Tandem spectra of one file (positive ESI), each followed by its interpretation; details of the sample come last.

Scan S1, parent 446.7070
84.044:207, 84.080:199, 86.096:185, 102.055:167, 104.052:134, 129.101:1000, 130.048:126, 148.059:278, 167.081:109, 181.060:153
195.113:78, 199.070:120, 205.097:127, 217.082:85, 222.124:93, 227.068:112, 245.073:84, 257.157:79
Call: Low-mass fragments fit 102.055 C4H8NO2+, 86.096 C5H12N+, 84.080 C5H10N+, 84.044 C4H6NO+. Observed at 2.4 min.

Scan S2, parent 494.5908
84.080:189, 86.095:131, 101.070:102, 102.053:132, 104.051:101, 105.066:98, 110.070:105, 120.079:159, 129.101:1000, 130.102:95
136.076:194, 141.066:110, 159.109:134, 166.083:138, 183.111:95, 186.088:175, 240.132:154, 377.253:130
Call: Low-mass fragments fit 102.053 C4H8NO2+, 101.070 C4H9N2O+, 86.095 C5H12N+, 84.080 C5H10N+. Observed at 2.4 min.

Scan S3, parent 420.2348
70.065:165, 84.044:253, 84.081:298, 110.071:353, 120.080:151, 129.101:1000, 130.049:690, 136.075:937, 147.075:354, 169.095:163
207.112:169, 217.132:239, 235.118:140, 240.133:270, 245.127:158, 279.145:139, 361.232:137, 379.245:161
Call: Low-mass fragments fit 84.081 C5H10N+, 70.065 C4H8N+. Observed at 2.4 min.

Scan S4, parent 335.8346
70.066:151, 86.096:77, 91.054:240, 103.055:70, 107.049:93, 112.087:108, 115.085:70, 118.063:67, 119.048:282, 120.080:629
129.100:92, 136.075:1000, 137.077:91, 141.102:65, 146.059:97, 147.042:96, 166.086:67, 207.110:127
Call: Low-mass fragments fit 115.085 C5H11N2O+, 91.054 C7H7+, 86.096 C5H12N+, 70.066 C4H8N+. Observed at 2.4 min.

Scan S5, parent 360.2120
72.081:219 [C4H10N+], 84.044:229 [C4H6NO+], 84.080:161 [C5H10N+], 86.096:157 [C5H12N+], 102.054:237 [C4H8NO2+], 110.069:99, 120.080:76, 129.101:297, 132.100:189 [C6H14NO2+], 136.076:121 [C8H10NO+]
138.090:240 [C8H12NO+], 156.101:295 [C8H14NO2+], 159.092:76 [C10H11N2+], 170.060:130 [C11H8NO+], 183.112:849 [C9H15N2O2+], 201.123:1000 [C9H17N2O3+], 202.123:121, 271.125:72
Call: Tentatively Glu-Val-Leu, CC(C)CC(NC(=O)C(NC(=O)C(N)CCC(=O)O)C(C)C)C(=O)O or a related isomer (C16H29N3O6, [M+H]+). Observed at 2.4 min.
Chance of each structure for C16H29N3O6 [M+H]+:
Glu-Val-Leu, CC(C)CC(NC(=O)C(NC(=O)C(N)CCC(=O)O)C(C)C)C(=O)O, p=0.32
Glu-Val-Ile, CCC(C)C(NC(=O)C(NC(=O)C(N)CCC(=O)O)C(C)C)C(=O)O, p=0.11
not listed, p=0.57

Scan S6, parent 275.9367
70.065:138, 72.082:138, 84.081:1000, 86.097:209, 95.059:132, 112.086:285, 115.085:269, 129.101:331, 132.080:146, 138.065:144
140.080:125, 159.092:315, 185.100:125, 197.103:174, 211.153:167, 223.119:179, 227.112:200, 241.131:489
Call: Low-mass fragments fit 72.082 C4H10N+, 70.065 C4H8N+. Observed at 2.5 min.

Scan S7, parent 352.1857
86.096:526 [C5H12N+], 87.099:29, 110.070:64 [C5H8N3+], 119.047:68 [C8H7O+], 123.043:124 [C7H7O2+], 129.101:44, 136.075:1000 [C8H10NO+], 137.079:76, 143.117:87 [C7H15N2O+], 147.042:89
165.053:535 [C9H9O3+], 166.057:54, 171.112:46 [C8H15N2O2+], 182.080:709 [C9H12NO3+], 183.083:60, 193.096:272 [C10H13N2O2+], 194.097:26, 239.101:173 [C11H15N2O4+]
Call: Tentatively Leu-Gly-Tyr, CC(C)CC(N)C(=O)NCC(=O)NC(Cc1ccc(O)cc1)C(=O)O or a related isomer (C17H25N3O5, [M+H]+). Likely class: Polypeptides. Observed at 2.5 min.
Chance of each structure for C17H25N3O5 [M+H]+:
Leu-Gly-Tyr, CC(C)CC(N)C(=O)NCC(=O)NC(Cc1ccc(O)cc1)C(=O)O, p=0.51
Ile-Gly-Tyr, CCC(C)C(N)C(=O)NCC(=O)NC(Cc1ccc(O)cc1)C(=O)O, p=0.07
Gly-Leu-Tyr, CC(C)CC(NC(=O)CN)C(=O)NC(Cc1ccc(O)cc1)C(=O)O, p=0.04
not listed, p=0.38

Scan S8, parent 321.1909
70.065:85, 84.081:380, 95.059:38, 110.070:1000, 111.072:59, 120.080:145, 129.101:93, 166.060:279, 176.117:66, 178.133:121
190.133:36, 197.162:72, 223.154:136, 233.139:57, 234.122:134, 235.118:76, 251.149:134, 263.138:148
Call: Formula candidates: C16H25N4O3+ (score 0.17, explains 97%). Low-mass fragments fit 84.081 C5H10N+, 70.065 C4H8N+. Observed at 2.5 min.

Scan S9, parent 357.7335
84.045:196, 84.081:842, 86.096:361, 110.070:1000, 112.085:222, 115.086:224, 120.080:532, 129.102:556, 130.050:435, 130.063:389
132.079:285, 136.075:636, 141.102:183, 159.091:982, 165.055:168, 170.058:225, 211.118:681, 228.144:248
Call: Low-mass fragments fit 115.086 C5H11N2O+, 86.096 C5H12N+, 84.081 C5H10N+, 84.045 C4H6NO+. Observed at 2.5 min.

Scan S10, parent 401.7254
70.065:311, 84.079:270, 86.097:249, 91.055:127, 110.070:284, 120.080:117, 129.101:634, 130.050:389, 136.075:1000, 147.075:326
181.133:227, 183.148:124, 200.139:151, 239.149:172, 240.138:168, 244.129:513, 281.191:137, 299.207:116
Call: Low-mass fragments fit 147.075 C5H11N2O3+, 86.097 C5H12N+, 84.079 C5H10N+, 70.065 C4H8N+. Observed at 2.5 min.

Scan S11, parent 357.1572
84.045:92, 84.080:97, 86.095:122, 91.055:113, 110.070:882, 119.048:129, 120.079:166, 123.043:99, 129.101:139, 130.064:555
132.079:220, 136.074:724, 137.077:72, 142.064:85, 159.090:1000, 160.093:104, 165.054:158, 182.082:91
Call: Low-mass fragments fit 142.064 C10H8N+, 91.055 C7H7+, 86.095 C5H12N+, 84.080 C5H10N+, 84.045 C4H6NO+. Observed at 2.5 min.

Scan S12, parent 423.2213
84.044:122 [C4H6NO+], 86.096:661 [C5H12N+], 101.070:112 [C4H9N2O+], 120.080:84, 131.117:978 [C6H15N2O+], 136.074:482 [C8H10NO+], 152.105:116 [C9H14NO+], 165.053:241 [C9H9O3+], 182.080:572 [C9H12NO3+], 197.126:96 [C10H17N2O2+]
208.096:355 [C11H14NO3+], 214.153:123 [C10H20N3O2+], 225.122:210 [C11H17N2O3+], 242.148:240 [C11H20N3O3+], 247.106:546 [C13H15N2O3+], 292.128:1000 [C14H18N3O4+], 293.113:506 [C14H17N2O5+], 310.139:122 [C14H20N3O5+]
Call: Tentatively Leu-Gln-Tyr, CC(C)CC(N)C(=O)NC(CCC(N)=O)C(=O)NC(Cc1ccc(O)cc1)C(=O)O or a related isomer (C20H30N4O6, [M+H]+). Likely class: Polypeptides. Observed at 2.5 min.
Chance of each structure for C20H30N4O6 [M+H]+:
Leu-Gln-Tyr, CC(C)CC(N)C(=O)NC(CCC(N)=O)C(=O)NC(Cc1ccc(O)cc1)C(=O)O, p=0.41
Ile-Gln-Tyr, CCC(C)C(N)C(=O)NC(CCC(N)=O)C(=O)NC(Cc1ccc(O)cc1)C(=O)O, p=0.16
not listed, p=0.43

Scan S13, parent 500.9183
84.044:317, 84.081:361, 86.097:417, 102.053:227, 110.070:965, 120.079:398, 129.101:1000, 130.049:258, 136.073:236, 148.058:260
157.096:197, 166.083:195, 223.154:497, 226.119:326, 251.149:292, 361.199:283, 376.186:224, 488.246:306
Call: Low-mass fragments fit 130.049 C5H8NO3+, 102.053 C4H8NO2+, 86.097 C5H12N+, 84.081 C5H10N+, 84.044 C4H6NO+. Observed at 2.5 min.

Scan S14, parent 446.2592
86.096:1000 [C5H12N+], 129.100:338, 132.100:356 [C6H14NO2+], 141.102:260 [C7H13N2O+], 157.058:311, 173.127:372 [C8H17N2O2+], 174.086:648 [C6H12N3O3+], 183.111:959 [C9H15N2O2+], 200.138:338 [C9H18N3O2+], 202.081:671 [C7H12N3O4+]
211.107:401 [C10H15N2O3+], 219.132:787 [C9H19N2O4+], 228.133:790 [C10H18N3O3+], 229.116:280 [C10H17N2O4+], 270.143:418 [C12H20N3O4+], 282.141:261, 315.165:638 [C13H23N4O5+], 316.148:364 [C13H22N3O6+]
Call: Best ion formula, uncertain: C19H36N5O7+. Observed at 2.5 min.
Chance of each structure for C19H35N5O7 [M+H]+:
CCC(C)C(NC(=O)C(N)CC(N)=O)C(=O)NC(CO)C(=O)NC(CC(C)C)C(=O)O, p=0.10
CCC(C)C(NC(=O)C(CO)NC(=O)C(CC(N)=O)NC(=O)C(N)CC(C)C)C(=O)O (in silico), p=0.04
not listed, p=0.86

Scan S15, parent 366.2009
84.081:40, 86.096:762 [C5H12N+], 87.099:37, 119.048:42 [C8H7O+], 120.080:66, 123.043:101 [C7H7O2+], 129.101:43, 136.074:809 [C8H10NO+], 137.078:60, 147.043:70 [C9H7O2+]
157.132:433 [C8H17N2O+], 165.053:552 [C9H9O3+], 166.056:47, 182.080:1000 [C9H12NO3+], 183.084:67, 185.127:103 [C9H17N2O2+], 207.111:84 [C11H15N2O2+], 253.117:262 [C12H17N2O4+]
Call: Ion C18H28N3O5+, likely [M+H]+ of C18H27N3O5; structure open. Likely class: Polypeptides. Observed at 2.6 min.
Chance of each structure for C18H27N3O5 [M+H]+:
Ile-Ala-Tyr, CCC(C)C(N)C(=O)NC(C)C(=O)NC(Cc1ccc(O)cc1)C(=O)O, p=0.07
Leu-Ala-Tyr, CC(C)CC(N)C(=O)NC(C)C(=O)NC(Cc1ccc(O)cc1)C(=O)O, p=0.06
not listed, p=0.87

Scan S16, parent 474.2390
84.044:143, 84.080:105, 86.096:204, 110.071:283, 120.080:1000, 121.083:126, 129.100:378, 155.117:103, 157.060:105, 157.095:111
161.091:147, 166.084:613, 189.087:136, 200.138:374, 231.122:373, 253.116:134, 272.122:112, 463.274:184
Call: Low-mass fragments fit 86.096 C5H12N+, 84.080 C5H10N+, 84.044 C4H6NO+. Observed at 2.6 min.

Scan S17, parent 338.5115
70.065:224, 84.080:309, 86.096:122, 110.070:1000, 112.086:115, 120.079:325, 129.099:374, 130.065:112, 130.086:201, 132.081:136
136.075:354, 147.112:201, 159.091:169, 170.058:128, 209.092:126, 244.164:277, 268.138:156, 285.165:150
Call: Low-mass fragments fit 132.081 C9H10N+, 130.065 C9H8N+, 86.096 C5H12N+, 84.080 C5H10N+, 70.065 C4H8N+. Observed at 2.6 min.

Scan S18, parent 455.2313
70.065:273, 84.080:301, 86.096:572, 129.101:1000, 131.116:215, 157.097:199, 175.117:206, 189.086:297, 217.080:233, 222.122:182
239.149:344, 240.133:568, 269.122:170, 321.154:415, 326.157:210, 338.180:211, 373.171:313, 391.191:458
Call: Low-mass fragments fit 86.096 C5H12N+, 84.080 C5H10N+, 70.065 C4H8N+. Observed at 2.6 min.

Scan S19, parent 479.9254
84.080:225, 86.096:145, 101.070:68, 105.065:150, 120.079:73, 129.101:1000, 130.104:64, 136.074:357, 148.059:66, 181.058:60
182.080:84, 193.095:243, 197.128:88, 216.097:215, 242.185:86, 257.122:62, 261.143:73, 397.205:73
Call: Low-mass fragments fit 101.070 C4H9N2O+, 86.096 C5H12N+, 84.080 C5H10N+. Observed at 2.6 min.

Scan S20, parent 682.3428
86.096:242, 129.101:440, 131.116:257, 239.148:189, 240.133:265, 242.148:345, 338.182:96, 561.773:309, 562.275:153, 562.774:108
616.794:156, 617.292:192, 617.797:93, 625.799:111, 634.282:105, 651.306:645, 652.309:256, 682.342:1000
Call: Low-mass fragments fit 86.096 C5H12N+. Observed at 2.6 min.

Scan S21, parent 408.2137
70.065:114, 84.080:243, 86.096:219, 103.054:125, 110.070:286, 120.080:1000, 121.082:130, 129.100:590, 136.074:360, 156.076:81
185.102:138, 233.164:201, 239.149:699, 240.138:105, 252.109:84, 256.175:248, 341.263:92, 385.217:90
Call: Low-mass fragments fit 103.054 C8H7+, 86.096 C5H12N+, 84.080 C5H10N+, 70.065 C4H8N+. Observed at 2.6 min.

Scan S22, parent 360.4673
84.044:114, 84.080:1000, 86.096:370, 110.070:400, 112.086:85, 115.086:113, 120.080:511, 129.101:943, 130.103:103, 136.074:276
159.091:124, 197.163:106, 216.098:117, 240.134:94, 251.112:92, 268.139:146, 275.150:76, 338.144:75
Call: Low-mass fragments fit 115.086 C5H11N2O+, 86.096 C5H12N+, 84.080 C5H10N+, 84.044 C4H6NO+. Observed at 2.6 min.

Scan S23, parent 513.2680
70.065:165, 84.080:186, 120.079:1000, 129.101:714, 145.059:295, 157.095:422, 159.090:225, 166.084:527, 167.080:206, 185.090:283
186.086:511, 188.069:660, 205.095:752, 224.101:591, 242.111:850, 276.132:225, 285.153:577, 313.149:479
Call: Low-mass fragments fit 145.059 C5H9N2O3+, 84.080 C5H10N+, 70.065 C4H8N+. Observed at 2.6 min.

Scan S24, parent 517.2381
70.065:197 [C4H8N+], 129.100:216, 145.059:270 [C5H9N2O3+], 157.096:437 [C7H13N2O2+], 159.090:236 [C10H11N2+], 167.081:233 [C8H11N2O2+], 185.090:337, 188.069:852 [C11H10NO2+], 189.071:127, 205.095:777 [C11H13N2O2+]
216.097:151 [C8H14N3O4+], 224.101:654 [C10H14N3O3+], 242.112:1000 [C10H16N3O4+], 243.115:132, 276.132:252 [C14H18N3O3+], 285.153:533, 313.148:580 [C13H21N4O5+], 517.237:583 [C24H33N6O7+ (precursor)]
Call: Ion C24H33N6O7+, likely [M+H]+ of C24H32N6O7; structure open. Likely class: Polypeptides. A better scan would help confirm this. Observed at 2.6 min.
Chance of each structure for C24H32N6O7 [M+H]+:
CC(NC(=O)CNC(=O)C(CO)NC(=O)C1CCCN1)C(=O)NC(Cc1c[nH]c2ccccc12)C(=O)O (in silico), p=0.21
not listed, p=0.79

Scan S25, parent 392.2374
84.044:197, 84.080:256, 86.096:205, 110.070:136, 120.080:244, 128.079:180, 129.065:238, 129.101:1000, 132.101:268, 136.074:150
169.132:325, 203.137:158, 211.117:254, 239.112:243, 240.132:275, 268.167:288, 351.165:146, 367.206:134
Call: Low-mass fragments fit 86.096 C5H12N+, 84.080 C5H10N+. Observed at 2.6 min.

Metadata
Species: Mus musculus
Instrument: impact
Sample: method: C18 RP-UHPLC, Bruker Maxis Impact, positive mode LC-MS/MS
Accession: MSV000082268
